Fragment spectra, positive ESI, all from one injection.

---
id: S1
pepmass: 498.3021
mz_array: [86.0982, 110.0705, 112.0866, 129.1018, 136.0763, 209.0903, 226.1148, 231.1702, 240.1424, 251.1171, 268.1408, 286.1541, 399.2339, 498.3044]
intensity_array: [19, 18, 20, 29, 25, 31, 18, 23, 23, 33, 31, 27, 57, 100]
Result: Ion C22H40N7O6+, likely [M+H]+ of C22H39N7O6; structure open. This scan alone may not settle the call. Confidence 0.90. tR 3.0 min.
Chance of each structure for C22H39N7O6 [M+H]+: CC(C)CC(NC(=O)C(CCCNC(=N)N)NC(=O)C1CCC(=O)N1)C(=O)NC(C(=O)O)C(C)C (in silico) (0.10); CCC(C)C(NC(=O)C(CCCNC(=N)N)NC(=O)C1CCC(=O)N1)C(=O)NC(C(=O)O)C(C)C (in silico) (0.04); none of these (0.86)
Peak formulas, by exact mass: 498.3044 = C22H40N7O6+ (precursor); 399.2339 = C17H31N6O5+ loss of C5H9NO; 268.1408 = C13H20N2O4+•; 251.1171 = C16H15N2O+; 231.1702 = C11H23N2O3+; 209.0903 = C8H11N5O2+•; 129.1018 = C6H13N2O+; 112.0866 = C5H10N3+; 110.0705 = C5H8N3+

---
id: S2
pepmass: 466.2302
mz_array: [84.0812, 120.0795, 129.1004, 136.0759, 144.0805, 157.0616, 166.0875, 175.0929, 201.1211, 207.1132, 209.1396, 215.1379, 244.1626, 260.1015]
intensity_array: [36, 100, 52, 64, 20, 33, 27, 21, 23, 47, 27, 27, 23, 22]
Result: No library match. No confident formula. By mass alone: 144.0805 C10H10N+. tR 3.1 min.

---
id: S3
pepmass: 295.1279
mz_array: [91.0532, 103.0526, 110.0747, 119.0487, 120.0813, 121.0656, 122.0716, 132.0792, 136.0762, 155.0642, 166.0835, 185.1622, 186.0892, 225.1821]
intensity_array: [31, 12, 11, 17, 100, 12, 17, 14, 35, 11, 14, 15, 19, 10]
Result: Ion C14H19N2O5+, likely [M+H]+ of C14H18N2O5; structure open. Class: Carboxylic acids and derivatives. Confidence 0.84. tR 2.8 min.
Chance of each structure for C14H18N2O5 [M+H]+: Glutamylphenylalanine, NC(CCC(=O)NC(Cc1ccccc1)C(=O)O)C(=O)O (0.26); Gaburedin A, O=C(O)CCCNC(=O)NC(Cc1ccccc1)C(=O)O (0.05); none of these (0.69)
Peak formulas, by exact mass: 136.0762 = C8H10NO+; 122.0716 = C8H10O+•; 120.0813 = C8H10N+; 119.0487 = C8H7O+; 91.0532 = C7H7+

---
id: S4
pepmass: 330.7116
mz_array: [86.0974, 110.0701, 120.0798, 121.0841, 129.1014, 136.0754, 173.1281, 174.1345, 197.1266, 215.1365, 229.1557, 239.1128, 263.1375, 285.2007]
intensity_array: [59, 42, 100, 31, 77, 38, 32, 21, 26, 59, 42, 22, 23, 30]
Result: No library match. No confident formula. By mass alone: 129.1014 C6H13N2O+. tR 3.1 min.

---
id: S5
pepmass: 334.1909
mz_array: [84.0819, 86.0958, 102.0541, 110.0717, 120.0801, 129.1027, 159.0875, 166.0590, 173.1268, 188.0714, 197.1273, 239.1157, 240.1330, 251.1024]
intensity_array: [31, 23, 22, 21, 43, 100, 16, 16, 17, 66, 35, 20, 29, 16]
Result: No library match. No confident formula. By mass alone: 120.0801 C8H10N+, 102.0541 C4H8NO2+, 86.0958 C5H12N+. Often a marker: 120.0801 (phenylalanine immonium), 86.0958 (leucine or isoleucine immonium); isomers are possible. tR 3.2 min.

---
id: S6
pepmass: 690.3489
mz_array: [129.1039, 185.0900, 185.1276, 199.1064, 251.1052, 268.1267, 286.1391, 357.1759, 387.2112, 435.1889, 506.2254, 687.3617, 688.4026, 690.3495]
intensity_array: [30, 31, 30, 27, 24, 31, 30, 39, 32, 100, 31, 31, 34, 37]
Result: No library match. No confident formula. tR 3.2 min.

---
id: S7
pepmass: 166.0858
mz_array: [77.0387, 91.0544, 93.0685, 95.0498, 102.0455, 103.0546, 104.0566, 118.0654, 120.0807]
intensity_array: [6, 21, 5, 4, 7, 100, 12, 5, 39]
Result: [M+H]+ of C9H11NO2; best candidate, uncertain: Phenylalanine, NC(Cc1ccccc1)C(=O)O. Confidence 0.68. tR 0.4 min.
Chance of each structure for C9H11NO2 [M+H]+: Phenylalanine, NC(Cc1ccccc1)C(=O)O (0.68); none of these (0.32)
Peak formulas, by exact mass: 120.0807 = C8H10N+ loss of CH2O2; 118.0654 = C8H8N+ loss of CH4O2; 103.0546 = C8H7+ loss of CH5NO2; 91.0544 = C7H7+ loss of C2H5NO2; 77.0387 = C6H5+ loss of C3H7NO2

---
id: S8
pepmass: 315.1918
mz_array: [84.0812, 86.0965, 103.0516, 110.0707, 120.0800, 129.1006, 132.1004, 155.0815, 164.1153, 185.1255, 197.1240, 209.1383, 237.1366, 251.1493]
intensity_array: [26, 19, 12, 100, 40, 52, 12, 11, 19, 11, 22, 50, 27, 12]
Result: Ion formula probably C15H27N2O5+. This scan alone may not settle the call. tR 3.1 min.

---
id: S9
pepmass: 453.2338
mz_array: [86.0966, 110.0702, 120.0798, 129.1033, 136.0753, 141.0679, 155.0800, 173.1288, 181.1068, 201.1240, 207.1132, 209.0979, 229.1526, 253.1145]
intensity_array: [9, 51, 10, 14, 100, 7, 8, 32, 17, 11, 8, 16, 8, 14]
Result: Tentatively CC(C)CC(NC(=O)C(N)CO)C(=O)NC(Cc1ccc(O)cc1)C(=O)NC(C)C(=O)O or a related isomer (C21H32N4O7, [M+H]+). This scan alone may not settle the call. Confidence 0.51. tR 3.1 min.
Chance of each structure for C21H32N4O7 [M+H]+: CC(C)CC(NC(=O)C(N)CO)C(=O)NC(Cc1ccc(O)cc1)C(=O)NC(C)C(=O)O (0.15); CCC(C)C(NC(=O)C(N)CO)C(=O)NC(Cc1ccc(O)cc1)C(=O)NC(C)C(=O)O (in silico) (0.03); none of these (0.82)
Peak formulas, by exact mass: 173.1288 = C8H17N2O2+; 155.0800 = C7H11N2O2+; 136.0753 = C8H10NO+; 120.0798 = C8H10N+; 110.0702 = C5H8N3+; 86.0966 = C5H12N+

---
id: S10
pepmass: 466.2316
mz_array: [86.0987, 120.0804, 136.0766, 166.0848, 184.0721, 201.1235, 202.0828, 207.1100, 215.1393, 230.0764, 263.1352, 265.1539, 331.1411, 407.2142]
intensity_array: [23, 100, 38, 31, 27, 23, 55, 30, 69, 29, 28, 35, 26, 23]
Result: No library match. No confident formula. By mass alone: 120.0804 C8H10N+. Often a marker: 120.0804 (phenylalanine immonium); isomers are possible. tR 3.0 min.

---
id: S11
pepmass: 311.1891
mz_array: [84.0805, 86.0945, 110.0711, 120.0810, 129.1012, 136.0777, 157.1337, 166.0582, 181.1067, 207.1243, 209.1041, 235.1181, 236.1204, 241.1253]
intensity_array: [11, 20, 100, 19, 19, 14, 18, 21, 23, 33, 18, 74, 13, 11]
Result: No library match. No confident formula. By mass alone: 110.0711 C5H8N3+, 84.0805 C5H10N+. Often a marker: 110.0711 (histidine immonium); isomers are possible. tR 3.1 min.

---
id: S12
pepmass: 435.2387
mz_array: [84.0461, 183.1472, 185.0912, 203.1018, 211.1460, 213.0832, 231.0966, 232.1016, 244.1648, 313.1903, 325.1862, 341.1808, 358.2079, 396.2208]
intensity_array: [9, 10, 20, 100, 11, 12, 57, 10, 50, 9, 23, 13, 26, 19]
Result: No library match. No confident formula. tR 2.9 min.

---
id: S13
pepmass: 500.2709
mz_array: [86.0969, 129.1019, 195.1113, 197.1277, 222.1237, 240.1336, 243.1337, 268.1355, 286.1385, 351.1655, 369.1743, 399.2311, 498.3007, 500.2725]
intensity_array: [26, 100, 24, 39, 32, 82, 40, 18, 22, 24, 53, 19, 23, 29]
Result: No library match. No confident formula. By mass alone: 129.1019 C6H13N2O+. tR 2.9 min.

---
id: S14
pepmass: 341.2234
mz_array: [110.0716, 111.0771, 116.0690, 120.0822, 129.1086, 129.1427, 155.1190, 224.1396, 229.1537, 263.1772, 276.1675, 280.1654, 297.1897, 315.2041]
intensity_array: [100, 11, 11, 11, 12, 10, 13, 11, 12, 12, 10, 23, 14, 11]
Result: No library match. No confident formula. Losses from the precursor: C6H6 to 263.1772. tR 2.8 min.

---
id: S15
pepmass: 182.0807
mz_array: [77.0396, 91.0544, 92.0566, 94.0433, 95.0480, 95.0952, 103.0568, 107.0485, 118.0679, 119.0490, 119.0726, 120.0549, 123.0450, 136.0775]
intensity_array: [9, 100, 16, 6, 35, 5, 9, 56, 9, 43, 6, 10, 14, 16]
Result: Ion formula probably C9H12NO3+. The call may need more than this one scan. Confidence 0.64. tR 0.4 min.
Peak formulas, by exact mass: 119.0490 = C8H7O+ loss of CH5NO2; 107.0485 = C7H7O+ loss of C2H5NO2; 95.0480 = C6H7O+ loss of C3H5NO2; 91.0544 = C7H7+ loss of C2H5NO3

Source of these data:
Source: Homo sapiens
Acquired on: maXis
Material: sputum
Clinical group: cystic fibrosis
Extract: ethyl acetate and methanol
Method: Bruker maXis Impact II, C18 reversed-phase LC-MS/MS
Dataset: Longitudinal CF Sputum Samples
